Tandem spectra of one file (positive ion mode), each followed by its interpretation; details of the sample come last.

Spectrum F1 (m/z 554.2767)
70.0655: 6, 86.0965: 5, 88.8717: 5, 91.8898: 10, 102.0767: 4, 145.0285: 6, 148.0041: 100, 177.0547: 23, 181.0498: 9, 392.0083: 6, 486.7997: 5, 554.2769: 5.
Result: Likely formula C26H45NO8S ([M+Na]+, ion C26H45NNaO8S+). Likely class: Steroids and steroid derivatives. Observed at 3.1 min.
Peaks: 554.2769 precursor | 181.0498 C9H9O4+ | 177.0547 C10H9O3+ | 145.0285 C9H5O2+ | 86.0965 C5H12N+ | 70.0655 C4H8N+

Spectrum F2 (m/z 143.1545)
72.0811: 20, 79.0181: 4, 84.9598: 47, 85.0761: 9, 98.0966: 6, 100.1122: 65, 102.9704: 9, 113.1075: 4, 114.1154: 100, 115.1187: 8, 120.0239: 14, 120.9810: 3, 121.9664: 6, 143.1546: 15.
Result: Likely formula C8H18N2 ([M+H]+, ion C8H19N2+). Observed at 3.2 min.
Peaks: 143.1546 precursor | 100.1122 C6H14N+ (loss of C2H5N) | 98.0966 C6H12N+ (loss of C2H7N) | 85.0761 C4H9N2+ (loss of C4H10) | 72.0811 C4H10N+ (loss of C4H9N)

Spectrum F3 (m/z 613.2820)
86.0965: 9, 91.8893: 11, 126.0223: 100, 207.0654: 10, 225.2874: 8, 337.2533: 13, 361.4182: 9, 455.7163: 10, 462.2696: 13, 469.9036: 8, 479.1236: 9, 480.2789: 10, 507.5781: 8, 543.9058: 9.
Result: [M+NH4]+ of C26H45NO10S2; a weak lead is CC(CCC(=O)NCCS(=O)(=O)O)C1CCC2C3C(OS(=O)(=O)O)C(O)C4CC(O)CCC4(C)C3CCC12C or something close to it. Likely class: Steroids and steroid derivatives. This scan alone may not settle the call. Observed at 3.1 min.
Peaks: 462.2696 C22H40NO9+ | 207.0654 C11H11O4+ | 126.0223 C2H8NO3S+ | 86.0965 C5H12N+
Structure candidates for C26H45NO10S2 [M+NH4]+, most likely first: CC(CCC(=O)NCCS(=O)(=O)O)C1CCC2C3C(OS(=O)(=O)O)C(O)C4CC(O)CCC4(C)C3CCC12C: 0.28 | CC(CCC(=O)NCCS(=O)(=O)O)C1CCC2C3C(O)C(O)C4CC(OS(=O)(=O)O)CCC4(C)C3CCC12C (in silico): 0.05 | 3-Sulfocholyltaurine, CC(CCC(=O)NCCS(=O)(=O)O)C1CCC2C3C(O)CC4CC(OS(=O)(=O)O)CCC4(C)C3CC(O)C12C: 0.03 | not listed: 0.64

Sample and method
Species: Mus musculus
MS platform: Q Exactive
Preparation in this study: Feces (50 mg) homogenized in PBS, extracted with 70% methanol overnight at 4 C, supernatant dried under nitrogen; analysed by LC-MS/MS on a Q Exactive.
Sample: material: feces; treatment: mono-colonized with Lactobacillus acidophilus
Dataset: Mono-Colonized GF Reporter Mice
MassIVE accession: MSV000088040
